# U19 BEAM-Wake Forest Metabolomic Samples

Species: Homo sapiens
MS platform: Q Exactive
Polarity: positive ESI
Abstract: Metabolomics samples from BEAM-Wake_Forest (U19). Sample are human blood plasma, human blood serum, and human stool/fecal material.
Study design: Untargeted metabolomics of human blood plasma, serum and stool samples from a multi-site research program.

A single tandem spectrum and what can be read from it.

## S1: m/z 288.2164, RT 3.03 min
253.1435 71
247.0965 37
235.1328 51
226.1437 48 C12H20NO3+
225.1485 42 C13H21O3+
217.1224 46
211.1330 37 C12H19O3+
207.1383 44 C13H19O2+
194.1180 51
174.0763 100 C7H12NO4+
147.1169 35 C11H15+
128.0708 71 C6H10NO2+
109.1014 35 C8H13+
107.0856 45 C8H11+
95.0856 36 C7H11+
93.0700 37 C7H9+
85.0649 35 C5H9O+
81.0701 40 C6H9+
Best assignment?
Ion formula probably C15H30NO4+. This scan alone may not settle the call. Estimated probability 0.80.
